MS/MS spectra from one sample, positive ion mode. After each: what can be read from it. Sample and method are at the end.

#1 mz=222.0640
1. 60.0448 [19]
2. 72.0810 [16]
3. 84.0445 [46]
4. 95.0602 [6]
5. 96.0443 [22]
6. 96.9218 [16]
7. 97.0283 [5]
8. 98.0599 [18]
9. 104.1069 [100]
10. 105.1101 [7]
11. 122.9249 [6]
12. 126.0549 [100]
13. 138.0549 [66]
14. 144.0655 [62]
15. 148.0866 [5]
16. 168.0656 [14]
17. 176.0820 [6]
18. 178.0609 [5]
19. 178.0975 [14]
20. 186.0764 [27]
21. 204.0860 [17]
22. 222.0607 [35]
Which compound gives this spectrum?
C8H13KN3O2+; most likely C8H13N3O2 as [M+K]+. No structure assigned. Class: Carboxylic acids and derivatives. This ion alone may not settle the call. Estimated probability 0.89. RT 0.3 min.
Peak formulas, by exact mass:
- 60.0448: C2H6NO+ loss of C6H7KN2O
- 72.0810: C4H10N+ loss of C4H3KN2O2
- 84.0445: C4H6NO+ loss of C4H7KN2O
- 95.0602: C5H7N2+ loss of C3H6KNO2
- 96.0443: C5H6NO+ loss of C3H7KN2O
- 97.0283: C5H5O2+ loss of C3H8KN3
- 98.0599: C5H8NO+ loss of C3H5KN2O
- 126.0549: C6H8NO2+ loss of C2H5KN2
- 138.0549: C7H8NO2+ loss of CH5KN2
- 148.0866: C8H10N3+ loss of H3KO2

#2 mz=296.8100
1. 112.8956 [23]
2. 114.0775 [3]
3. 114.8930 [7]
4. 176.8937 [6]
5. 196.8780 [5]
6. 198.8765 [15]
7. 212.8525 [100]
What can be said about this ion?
Likely inorganic or metal-containing ion. Estimated probability 0.65. RT 0.3 min.

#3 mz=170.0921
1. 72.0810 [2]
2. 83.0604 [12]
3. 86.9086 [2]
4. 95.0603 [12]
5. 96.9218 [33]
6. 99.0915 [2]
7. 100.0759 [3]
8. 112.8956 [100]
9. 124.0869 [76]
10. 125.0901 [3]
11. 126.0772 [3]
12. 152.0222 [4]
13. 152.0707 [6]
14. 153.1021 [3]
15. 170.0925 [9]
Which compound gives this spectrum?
C7H12N3O2+; most likely C7H11N3O2 as [M+H]+. No structure assigned. Much of the strong signal is not assigned to this ion. RT 0.3 min.

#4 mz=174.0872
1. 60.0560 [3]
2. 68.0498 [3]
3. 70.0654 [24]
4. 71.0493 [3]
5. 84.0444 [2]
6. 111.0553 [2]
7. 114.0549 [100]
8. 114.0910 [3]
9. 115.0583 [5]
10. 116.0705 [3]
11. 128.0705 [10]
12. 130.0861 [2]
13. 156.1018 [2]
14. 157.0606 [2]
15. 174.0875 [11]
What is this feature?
[M+H]+ of C6H11N3O3; best candidate, uncertain: 2-oxoarginine, N=C(N)NCCCC(=O)C(=O)O. Class: Carboxylic acids and derivatives. Estimated probability 0.68. RT 0.3 min.
Peak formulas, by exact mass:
- 70.0654: C4H8N+ loss of C2H4N2O3
- 114.0549: C5H8NO2+ loss of CH4N2O
- 174.0875: C6H12N3O3+ precursor
Chance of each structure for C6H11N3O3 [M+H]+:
- 2-oxoarginine, N=C(N)NCCCC(=O)C(=O)O, p=0.68
- other, p=0.32

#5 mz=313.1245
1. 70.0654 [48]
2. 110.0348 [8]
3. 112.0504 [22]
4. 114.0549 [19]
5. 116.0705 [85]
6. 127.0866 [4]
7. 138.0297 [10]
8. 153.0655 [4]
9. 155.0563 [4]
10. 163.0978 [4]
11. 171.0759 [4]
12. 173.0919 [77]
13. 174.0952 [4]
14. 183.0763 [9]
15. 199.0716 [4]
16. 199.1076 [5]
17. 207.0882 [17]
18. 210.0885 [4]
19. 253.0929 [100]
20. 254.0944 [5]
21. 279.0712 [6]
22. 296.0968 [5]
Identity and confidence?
Small ions: 173.0919 C7H13N2O3+, 138.0297 C5H4N3O2+, 116.0705 C5H10NO2+, 114.0549 C5H8NO2+, 112.0504 C4H6N3O+, 110.0348 C4H4N3O+, 70.0654 C4H8N+. Often a marker: 70.0654 (proline immonium); isomers are possible. Tentative formulas, best first: C11H17N6O5+ (86% of fragment height). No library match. RT 0.4 min.

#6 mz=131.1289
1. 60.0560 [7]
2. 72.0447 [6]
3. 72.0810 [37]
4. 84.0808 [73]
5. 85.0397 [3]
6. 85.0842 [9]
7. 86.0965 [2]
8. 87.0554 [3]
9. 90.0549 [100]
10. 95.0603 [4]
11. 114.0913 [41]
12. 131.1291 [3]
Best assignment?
C5H15N4+; most likely C5H14N4 as [M+H]+. No structure assigned. RT 0.3 min.

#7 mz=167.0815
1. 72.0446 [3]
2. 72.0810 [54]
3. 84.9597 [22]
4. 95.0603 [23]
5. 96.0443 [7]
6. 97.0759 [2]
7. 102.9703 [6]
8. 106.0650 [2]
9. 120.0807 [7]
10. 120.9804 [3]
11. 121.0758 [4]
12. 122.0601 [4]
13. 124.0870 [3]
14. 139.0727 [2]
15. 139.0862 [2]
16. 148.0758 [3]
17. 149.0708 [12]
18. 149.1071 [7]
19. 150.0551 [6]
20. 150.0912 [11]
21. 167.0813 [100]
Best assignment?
Composition C8H11N2O2+; not identified further. RT 0.3 min.

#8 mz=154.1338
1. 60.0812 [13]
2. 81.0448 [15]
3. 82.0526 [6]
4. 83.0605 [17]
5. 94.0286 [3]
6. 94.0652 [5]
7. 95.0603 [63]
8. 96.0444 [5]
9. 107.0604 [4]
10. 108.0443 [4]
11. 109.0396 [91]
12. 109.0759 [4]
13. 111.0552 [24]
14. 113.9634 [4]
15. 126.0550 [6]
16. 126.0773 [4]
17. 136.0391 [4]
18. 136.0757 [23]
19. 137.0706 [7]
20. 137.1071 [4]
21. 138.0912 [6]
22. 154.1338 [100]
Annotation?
C8H16N3+; most likely C8H15N3 as [M+H]+. No structure assigned. RT 0.3 min.

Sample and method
Organism or sample type: Homo sapiens
Acquired on: Q Exactive
Time: 16:00 h
Material: saliva
Extract: 80% methanol
Project: SEED - Saliva Dataset
Tags: saliva, human, SEED
